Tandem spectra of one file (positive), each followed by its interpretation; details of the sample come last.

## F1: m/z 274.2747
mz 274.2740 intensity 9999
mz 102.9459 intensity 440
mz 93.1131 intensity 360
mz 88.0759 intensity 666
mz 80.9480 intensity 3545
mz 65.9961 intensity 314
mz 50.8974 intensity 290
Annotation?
Ion formula probably C16H36NO2+. RT 20.2 min.

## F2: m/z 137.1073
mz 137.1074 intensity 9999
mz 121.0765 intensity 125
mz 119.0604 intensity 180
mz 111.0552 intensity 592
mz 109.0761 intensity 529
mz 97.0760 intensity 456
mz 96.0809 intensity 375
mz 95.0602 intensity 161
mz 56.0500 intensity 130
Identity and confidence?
Composition C8H13N2+; not identified further. RT 21.3 min.
Assigned peaks: 137.1074 = C8H13N2+ (precursor); 121.0765 = C7H9N2+ (CH4 lost); 109.0761 = C6H9N2+ (C2H4 lost); 97.0760 = C5H9N2+ (C3H4 lost); 96.0809 = C6H10N+ (C2H3N lost); 95.0602 = C5H7N2+ (C3H6 lost); 56.0500 = C3H6N+ (C5H7N lost)

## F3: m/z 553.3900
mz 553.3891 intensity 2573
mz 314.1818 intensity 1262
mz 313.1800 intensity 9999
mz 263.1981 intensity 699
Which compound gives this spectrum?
Likely formula C30H58O5S ([M+Na]+, ion C30H58NaO5S+). RT 21.4 min.
Assigned peaks: 553.3891 = C30H58NaO5S+ (precursor); 313.1800 = C15H30NaO3S+; 263.1981 = C15H28NaO2+
Ranked candidates for C30H58O5S [M+Na]+: Didodecyl 3,3'-sulphinylbispropionate, CCCCCCCCCCCCOC(=O)CC[S+]([O-])CCC(=O)OCCCCCCCCCCCC 0.37; not listed 0.63

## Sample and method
Mass spectrometer: Q-Exactive plus
Method: MS1 resolution 17K, TOP8
Run type: standard
Dose: concentration level 2
Material: NIH standard mixture
Dataset: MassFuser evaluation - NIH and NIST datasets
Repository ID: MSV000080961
